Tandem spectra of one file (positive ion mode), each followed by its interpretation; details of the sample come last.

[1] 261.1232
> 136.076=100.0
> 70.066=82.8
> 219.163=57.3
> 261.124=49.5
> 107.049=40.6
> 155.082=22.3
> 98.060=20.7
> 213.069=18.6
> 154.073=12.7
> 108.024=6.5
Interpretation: [M+H]+ of C14H16N2O3; a weak lead is cyclo(tyrosyl-prolyl), O=C1NC(Cc2ccc(O)cc2)C(=O)N2CCCC12 or something close to it. Observed at 2.7 min.
Possible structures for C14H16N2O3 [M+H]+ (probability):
0.66 cyclo(tyrosyl-prolyl), O=C1NC(Cc2ccc(O)cc2)C(=O)N2CCCC12
0.34 other
Peak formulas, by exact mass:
261.124 = C14H17N2O3+ (precursor)
155.082 = C7H11N2O2+ (C7H6O lost)
154.073 = C7H10N2O2+•
136.076 = C8H10NO+ (C6H7NO2 lost)
107.049 = C7H7O+ (C7H10N2O2 lost)
98.060 = C5H8NO+ (C9H9NO2 lost)
70.066 = C4H8N+ (C10H9NO3 lost)

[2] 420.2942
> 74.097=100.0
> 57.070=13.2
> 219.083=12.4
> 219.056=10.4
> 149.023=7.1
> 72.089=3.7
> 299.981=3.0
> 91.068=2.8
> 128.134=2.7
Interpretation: Fragments with one fitting formula: 149.023 C8H5O3+, 74.097 C4H12N+. Formula candidates: C21H42NO7+ 0.14. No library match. Observed at 3.2 min.

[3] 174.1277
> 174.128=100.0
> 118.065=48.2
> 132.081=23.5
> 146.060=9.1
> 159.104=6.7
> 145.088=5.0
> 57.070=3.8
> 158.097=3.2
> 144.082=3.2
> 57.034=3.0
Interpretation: Likely 2,2,4-Trimethyl-1,2-dihydroquinoline, CC1=CC(C)(C)Nc2ccccc21 (C12H15N, [M+H]+). Observed at 2.4 min.
Possible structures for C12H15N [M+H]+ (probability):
0.76 2,2,4-Trimethyl-1,2-dihydroquinoline, CC1=CC(C)(C)Nc2ccccc21
0.24 other
Peak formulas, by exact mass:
174.128 = C12H16N+ (precursor)
159.104 = C11H13N+•
158.097 = C11H12N+ (CH4 lost)
145.088 = C10H11N+•
132.081 = C9H10N+ (C3H6 lost)
118.065 = C8H8N+ (C4H8 lost)
57.070 = C4H9+ (C8H7N lost)

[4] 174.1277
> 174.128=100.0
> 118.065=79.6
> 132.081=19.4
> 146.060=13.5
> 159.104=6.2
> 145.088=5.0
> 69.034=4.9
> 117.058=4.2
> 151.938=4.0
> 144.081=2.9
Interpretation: [M+H]+ of C12H15N; probably 2,2,4-Trimethyl-1,2-dihydroquinoline, CC1=CC(C)(C)Nc2ccccc21 or a near isomer. Observed at 2.8 min.
Possible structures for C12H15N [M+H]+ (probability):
0.44 2,2,4-Trimethyl-1,2-dihydroquinoline, CC1=CC(C)(C)Nc2ccccc21
0.56 other
Peak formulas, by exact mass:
174.128 = C12H16N+ (precursor)
132.081 = C9H10N+ (C3H6 lost)
118.065 = C8H8N+ (C4H8 lost)

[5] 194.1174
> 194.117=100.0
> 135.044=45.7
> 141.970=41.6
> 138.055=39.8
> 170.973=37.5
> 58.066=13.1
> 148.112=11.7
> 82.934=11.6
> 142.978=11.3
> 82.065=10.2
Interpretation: The ion is C11H16NO2+. A better scan would help confirm this. Observed at 3.3 min.
Peak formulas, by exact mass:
194.117 = C11H16NO2+ (precursor)
148.112 = C10H14N+ (CH2O2 lost)
138.055 = C7H8NO2+ (C4H8 lost)
135.044 = C8H7O2+ (C3H9N lost)
82.065 = C5H8N+ (C6H8O2 lost)
58.066 = C3H8N+ (C8H8O2 lost)

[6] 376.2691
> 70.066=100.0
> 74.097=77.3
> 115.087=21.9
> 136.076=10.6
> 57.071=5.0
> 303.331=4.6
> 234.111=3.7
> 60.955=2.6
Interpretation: Fragments with one fitting formula: 136.076 C8H10NO+, 115.087 C5H11N2O+, 74.097 C4H12N+. No formula scored well. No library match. Observed at 2.7 min.

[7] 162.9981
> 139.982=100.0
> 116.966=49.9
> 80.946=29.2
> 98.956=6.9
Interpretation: Reads as inorganic or metal-containing ion. Observed at 2.9 min.

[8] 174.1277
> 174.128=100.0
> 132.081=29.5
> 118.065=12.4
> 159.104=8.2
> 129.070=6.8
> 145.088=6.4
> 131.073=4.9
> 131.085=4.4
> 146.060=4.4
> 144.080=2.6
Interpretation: [M+H]+ of C12H15N; best candidate, uncertain: 2,2,4-Trimethyl-1,2-dihydroquinoline, CC1=CC(C)(C)Nc2ccccc21. Observed at 3.3 min.
Possible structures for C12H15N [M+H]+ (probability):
0.68 2,2,4-Trimethyl-1,2-dihydroquinoline, CC1=CC(C)(C)Nc2ccccc21
0.32 other
Peak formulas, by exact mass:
174.128 = C12H16N+ (precursor)
159.104 = C11H13N+•
145.088 = C10H11N+•
144.080 = C10H10N+ (C2H6 lost)
132.081 = C9H10N+ (C3H6 lost)
131.085 = C10H11+ (C2H5N lost)
131.073 = C9H9N+•
129.070 = C10H9+ (C2H7N lost)
118.065 = C8H8N+ (C4H8 lost)

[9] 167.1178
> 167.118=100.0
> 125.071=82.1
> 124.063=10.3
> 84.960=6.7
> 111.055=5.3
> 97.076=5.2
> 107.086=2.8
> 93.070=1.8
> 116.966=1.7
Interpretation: Likely 3-Isobutyl-2-methoxypyrazine, COc1nccnc1CC(C)C (C9H14N2O, [M+H]+). Class: Diazines. Observed at 2.5 min.
Possible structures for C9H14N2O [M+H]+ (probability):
0.74 3-Isobutyl-2-methoxypyrazine, COc1nccnc1CC(C)C
0.04 5-methyl-3-(2-methylpropyl)-1H-pyrazin-2-one, Cc1c[nH]c(=O)c(CC(C)C)n1
0.22 other
Peak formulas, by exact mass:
167.118 = C9H15N2O+ (precursor)
125.071 = C6H9N2O+ (C3H6 lost)
124.063 = C6H8N2O+•
111.055 = C5H7N2O+ from *c1nccnc1OC
97.076 = C5H9N2+ (C4H6O lost)

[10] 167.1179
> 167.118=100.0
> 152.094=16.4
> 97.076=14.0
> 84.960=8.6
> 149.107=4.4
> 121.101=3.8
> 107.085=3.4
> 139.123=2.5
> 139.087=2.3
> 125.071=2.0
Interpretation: Likely formula C9H14N2O ([M+H]+, ion C9H15N2O+). Observed at 2.8 min.
Possible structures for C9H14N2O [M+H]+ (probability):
0.31 6-ethyl-3-propan-2-yl-1H-pyrazin-2-one, CCc1cnc(C(C)C)c(=O)[nH]1
0.07 5,6-dimethyl-3-propan-2-yl-1H-pyrazin-2-one, Cc1nc(C(C)C)c(=O)[nH]c1C
0.62 other
Peak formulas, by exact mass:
167.118 = C9H15N2O+ (precursor)
152.094 = C8H12N2O+•
149.107 = C9H13N2+ (H2O lost)
139.123 = C8H15N2+ (CO lost)
139.087 = C7H11N2O+ (C2H4 lost)
125.071 = C6H9N2O+ (C3H6 lost)
107.085 = C8H11+ (CH4N2O lost)
97.076 = C5H9N2+ (C4H6O lost)

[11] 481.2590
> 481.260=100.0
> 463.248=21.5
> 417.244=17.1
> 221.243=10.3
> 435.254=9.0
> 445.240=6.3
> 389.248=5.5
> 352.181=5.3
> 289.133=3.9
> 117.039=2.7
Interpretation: Losses from the precursor: 2 H2O to 445.240, CH2O2 to 435.254, CH2O2 + H2O to 417.244. No formula scored well. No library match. Observed at 2.3 min.

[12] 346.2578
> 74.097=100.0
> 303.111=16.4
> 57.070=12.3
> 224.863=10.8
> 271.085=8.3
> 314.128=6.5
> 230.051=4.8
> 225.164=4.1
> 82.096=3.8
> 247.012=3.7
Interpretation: Fragments with one fitting formula: 74.097 C4H12N+, 57.070 C4H9+. Formula candidates: C18H36NO5+ 0.37. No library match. Observed at 3.1 min.

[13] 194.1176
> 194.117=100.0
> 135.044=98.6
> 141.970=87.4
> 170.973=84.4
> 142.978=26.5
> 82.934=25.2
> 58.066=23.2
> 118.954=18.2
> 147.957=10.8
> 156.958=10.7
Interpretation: The ion is C11H16NO2+. A better scan would help confirm this. Much of the strong signal is not assigned to this ion. Observed at 3.0 min.

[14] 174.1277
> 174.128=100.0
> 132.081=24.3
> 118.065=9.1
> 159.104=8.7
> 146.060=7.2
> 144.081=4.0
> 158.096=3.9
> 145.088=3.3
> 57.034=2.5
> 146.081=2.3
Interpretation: [M+H]+ of C12H15N; probably 2,2,4-Trimethyl-1,2-dihydroquinoline, CC1=CC(C)(C)Nc2ccccc21 or a near isomer. Observed at 3.0 min.
Possible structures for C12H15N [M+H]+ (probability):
0.38 2,2,4-Trimethyl-1,2-dihydroquinoline, CC1=CC(C)(C)Nc2ccccc21
0.62 other
Peak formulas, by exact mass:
174.128 = C12H16N+ (precursor)
159.104 = C11H13N+•
158.096 = C11H12N+ (CH4 lost)
145.088 = C10H11N+•
144.081 = C10H10N+ (C2H6 lost)
132.081 = C9H10N+ (C3H6 lost)
118.065 = C8H8N+ (C4H8 lost)

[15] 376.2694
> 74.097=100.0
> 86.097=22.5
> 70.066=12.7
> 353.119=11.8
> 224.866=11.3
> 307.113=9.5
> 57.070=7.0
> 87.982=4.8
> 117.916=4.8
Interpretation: Fragments with one fitting formula: 74.097 C4H12N+. Formula candidates: C19H38NO6+ 0.13. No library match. Observed at 3.1 min.

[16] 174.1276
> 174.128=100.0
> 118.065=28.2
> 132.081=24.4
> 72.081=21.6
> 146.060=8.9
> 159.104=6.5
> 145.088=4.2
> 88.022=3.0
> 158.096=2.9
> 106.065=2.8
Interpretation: Likely formula C12H15N ([M+H]+, ion C12H16N+). Observed at 2.5 min.
Possible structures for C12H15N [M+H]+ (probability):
0.40 2,2,4-Trimethyl-1,2-dihydroquinoline, CC1=CC(C)(C)Nc2ccccc21
0.60 other
Peak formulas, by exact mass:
174.128 = C12H16N+ (precursor)
159.104 = C11H13N+•
158.096 = C11H12N+ (CH4 lost)
145.088 = C10H11N+•
132.081 = C9H10N+ (C3H6 lost)
118.065 = C8H8N+ (C4H8 lost)
106.065 = C7H8N+ (C5H8 lost)
72.081 = C4H10N+ (C8H6 lost)

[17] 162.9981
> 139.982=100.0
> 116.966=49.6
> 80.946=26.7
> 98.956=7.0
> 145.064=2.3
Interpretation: Reads as inorganic or metal-containing ion. Observed at 3.2 min.

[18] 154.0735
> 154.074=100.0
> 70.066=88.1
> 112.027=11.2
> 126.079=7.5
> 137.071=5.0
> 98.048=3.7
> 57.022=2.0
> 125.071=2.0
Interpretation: Losses from the precursor: C3H6 to 112.027. Fragments with one fitting formula: 137.071 C7H9N2O+. No formula scored well. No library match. Observed at 2.6 min.

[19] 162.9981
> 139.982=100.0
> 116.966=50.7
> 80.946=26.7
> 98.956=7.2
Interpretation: Reads as inorganic or metal-containing ion. Observed at 3.1 min.

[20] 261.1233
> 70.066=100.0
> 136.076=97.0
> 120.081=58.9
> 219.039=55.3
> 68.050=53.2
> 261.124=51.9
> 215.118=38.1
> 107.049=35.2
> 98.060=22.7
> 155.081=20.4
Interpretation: [M+H]+ of C14H16N2O3; probably cyclo(tyrosyl-prolyl), O=C1NC(Cc2ccc(O)cc2)C(=O)N2CCCC12 or a near isomer. Observed at 2.4 min.
Possible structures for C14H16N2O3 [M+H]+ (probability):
0.86 cyclo(tyrosyl-prolyl), O=C1NC(Cc2ccc(O)cc2)C(=O)N2CCCC12
0.14 other
Peak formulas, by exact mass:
261.124 = C14H17N2O3+ (precursor)
215.118 = C13H15N2O+ (CH2O2 lost)
155.081 = C7H11N2O2+ (C7H6O lost)
136.076 = C8H10NO+ (C6H7NO2 lost)
120.081 = C8H10N+ (C6H7NO3 lost)
107.049 = C7H7O+ (C7H10N2O2 lost)
98.060 = C5H8NO+ (C9H9NO2 lost)
70.066 = C4H8N+ (C10H9NO3 lost)
68.050 = C4H6N+ (C10H11NO3 lost)

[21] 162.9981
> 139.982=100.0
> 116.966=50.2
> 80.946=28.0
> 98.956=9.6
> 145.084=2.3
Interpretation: Reads as inorganic or metal-containing ion. Observed at 3.0 min.

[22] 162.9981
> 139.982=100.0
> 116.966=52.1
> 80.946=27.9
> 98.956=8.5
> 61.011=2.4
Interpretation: Reads as inorganic or metal-containing ion. Observed at 2.4 min.

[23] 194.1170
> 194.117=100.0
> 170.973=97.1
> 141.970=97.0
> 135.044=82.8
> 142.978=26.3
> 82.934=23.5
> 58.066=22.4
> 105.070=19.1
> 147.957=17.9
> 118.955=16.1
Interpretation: The ion is C11H16NO2+. A better scan would help confirm this. Much of the strong signal is not assigned to this ion. Observed at 2.5 min.

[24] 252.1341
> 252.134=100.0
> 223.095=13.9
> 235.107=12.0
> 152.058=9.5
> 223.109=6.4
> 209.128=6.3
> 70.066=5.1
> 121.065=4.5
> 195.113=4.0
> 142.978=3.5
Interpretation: Likely formula C12H17N3O3 ([M+H]+, ion C12H18N3O3+). A better scan would help confirm this. Observed at 3.1 min.
Peak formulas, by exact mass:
252.134 = C12H18N3O3+ (precursor)
223.109 = C11H15N2O3+ (CH3N lost)
223.095 = C10H13N3O3+•
209.128 = C11H17N2O2+ (HNCO lost)
195.113 = C10H15N2O2+ (C2H3NO lost)
152.058 = C7H8N2O2+•
121.065 = C8H9O+ (C4H9N3O2 lost)
70.066 = C4H8N+ (C8H10N2O3 lost)

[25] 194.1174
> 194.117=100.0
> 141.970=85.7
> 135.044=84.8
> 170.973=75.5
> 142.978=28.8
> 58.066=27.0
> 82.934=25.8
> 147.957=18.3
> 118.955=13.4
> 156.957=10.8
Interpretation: The ion is C11H16NO2+. A better scan would help confirm this. Much of the strong signal is not assigned to this ion. Observed at 2.9 min.

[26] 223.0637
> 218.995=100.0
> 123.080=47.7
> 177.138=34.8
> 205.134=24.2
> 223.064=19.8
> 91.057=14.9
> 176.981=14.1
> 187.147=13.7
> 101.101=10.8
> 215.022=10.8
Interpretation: No formula scored well. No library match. Observed at 3.2 min.

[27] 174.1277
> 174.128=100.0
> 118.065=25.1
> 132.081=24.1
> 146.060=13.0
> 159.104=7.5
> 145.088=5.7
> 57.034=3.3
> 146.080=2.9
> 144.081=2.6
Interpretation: Likely 2,2,4-Trimethyl-1,2-dihydroquinoline, CC1=CC(C)(C)Nc2ccccc21 (C12H15N, [M+H]+). Observed at 2.6 min.
Possible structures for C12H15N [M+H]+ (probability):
0.77 2,2,4-Trimethyl-1,2-dihydroquinoline, CC1=CC(C)(C)Nc2ccccc21
0.23 other
Peak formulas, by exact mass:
174.128 = C12H16N+ (precursor)
159.104 = C11H13N+•
145.088 = C10H11N+•
144.081 = C10H10N+ (C2H6 lost)
132.081 = C9H10N+ (C3H6 lost)
118.065 = C8H8N+ (C4H8 lost)

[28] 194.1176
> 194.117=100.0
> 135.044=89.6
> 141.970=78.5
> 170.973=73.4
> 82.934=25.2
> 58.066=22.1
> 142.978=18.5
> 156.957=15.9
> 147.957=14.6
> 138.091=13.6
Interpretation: The ion is C11H16NO2+. A better scan would help confirm this. Much of the strong signal is not assigned to this ion. Observed at 3.2 min.

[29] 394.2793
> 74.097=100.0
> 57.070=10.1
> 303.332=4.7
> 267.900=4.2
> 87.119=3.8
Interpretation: Fragments with one fitting formula: 74.097 C4H12N+. Formula candidates: C19H40NO7+ 0.46. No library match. Observed at 2.7 min.

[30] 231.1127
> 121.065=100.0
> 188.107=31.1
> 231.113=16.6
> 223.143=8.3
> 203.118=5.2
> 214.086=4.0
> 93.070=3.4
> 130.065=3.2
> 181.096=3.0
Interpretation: [M+H]+ of C13H14N2O2; best candidate, uncertain: N-[2-(4-hydroxyphenyl)ethyl]-1H-pyrrole-2-carboxamide, O=C(NCCc1ccc(O)cc1)c1ccc[nH]1. Observed at 2.7 min.
Possible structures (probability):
0.56 N-[2-(4-hydroxyphenyl)ethyl]-1H-pyrrole-2-carboxamide, O=C(NCCc1ccc(O)cc1)c1ccc[nH]1 as [M+H]+
0.03 N-[2-(4-hydroxyphenyl)ethyl]-5-oxopyrrolidine-2-carboxamide, O=C1CCC(C(=O)NCCc2ccc(O)cc2)N1 as [M+H-H2O]+
0.41 other
Peak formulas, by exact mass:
231.113 = C13H15N2O2+ (precursor)
203.118 = C12H15N2O+ (CO lost)
188.107 = C12H14NO+ (HNCO lost)
121.065 = C8H9O+ (C5H6N2O lost)

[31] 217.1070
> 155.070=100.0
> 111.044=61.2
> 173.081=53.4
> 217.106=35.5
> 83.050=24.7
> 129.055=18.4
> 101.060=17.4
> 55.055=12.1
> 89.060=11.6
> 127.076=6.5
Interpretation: [M+H]+ of C10H16O5; best candidate, uncertain: Lactone G (AA-DEG), O=C1CCCCC(=O)OCCOCCO1. Observed at 2.6 min.
Possible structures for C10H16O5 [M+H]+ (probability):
0.61 Lactone G (AA-DEG), O=C1CCCCC(=O)OCCOCCO1
0.39 other
Peak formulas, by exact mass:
217.106 = C10H17O5+ (precursor)
173.081 = C8H13O4+ (C2H4O lost)
155.070 = C8H11O3+ (C2H6O2 lost)
129.055 = C6H9O3+ (C4H8O2 lost)
127.076 = C7H11O2+ (C3H6O3 lost)
111.044 = C6H7O2+ (C4H10O3 lost)
101.060 = C5H9O2+ (C5H8O3 lost)
89.060 = C4H9O2+ (C6H8O3 lost)
83.050 = C5H7O+ (C5H10O4 lost)
55.055 = C4H7+ (C6H10O5 lost)

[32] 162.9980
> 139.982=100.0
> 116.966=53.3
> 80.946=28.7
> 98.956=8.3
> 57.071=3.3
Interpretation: Reads as inorganic or metal-containing ion. Observed at 2.5 min.

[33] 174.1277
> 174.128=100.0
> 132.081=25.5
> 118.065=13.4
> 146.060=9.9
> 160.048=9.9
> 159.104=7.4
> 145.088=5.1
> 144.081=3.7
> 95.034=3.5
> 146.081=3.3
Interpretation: The ion is C12H16N+. A better scan would help confirm this. Observed at 2.9 min.
Possible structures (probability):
0.23 2-(2-methylprop-2-enylamino)-1-phenylethanol, C=C(C)CNCC(O)c1ccccc1 as [M+H-H2O]+
0.04 2,2,4-Trimethyl-1,2-dihydroquinoline, CC1=CC(C)(C)Nc2ccccc21 as [M+H]+
0.73 other
Peak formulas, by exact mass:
174.128 = C12H16N+ (precursor)
159.104 = C11H13N+•
145.088 = C10H11N+•
144.081 = C10H10N+ (C2H6 lost)
132.081 = C9H10N+ (C3H6 lost)
118.065 = C8H8N+ (C4H8 lost)

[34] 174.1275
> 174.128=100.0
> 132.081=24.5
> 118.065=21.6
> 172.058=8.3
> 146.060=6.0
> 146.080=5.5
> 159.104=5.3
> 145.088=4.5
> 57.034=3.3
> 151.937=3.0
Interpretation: Likely 2,2,4-Trimethyl-1,2-dihydroquinoline, CC1=CC(C)(C)Nc2ccccc21 (C12H15N, [M+H]+). Observed at 2.7 min.
Possible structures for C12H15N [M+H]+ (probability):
0.74 2,2,4-Trimethyl-1,2-dihydroquinoline, CC1=CC(C)(C)Nc2ccccc21
0.26 other
Peak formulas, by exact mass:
174.128 = C12H16N+ (precursor)
159.104 = C11H13N+•
145.088 = C10H11N+•
132.081 = C9H10N+ (C3H6 lost)
118.065 = C8H8N+ (C4H8 lost)

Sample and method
Source: Bacillus subtilis
Mass spectrometer: Q Exactive HF
Preparation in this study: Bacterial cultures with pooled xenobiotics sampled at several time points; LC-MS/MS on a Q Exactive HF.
This injection: method: Q Exactive HF; time: time point 0
Data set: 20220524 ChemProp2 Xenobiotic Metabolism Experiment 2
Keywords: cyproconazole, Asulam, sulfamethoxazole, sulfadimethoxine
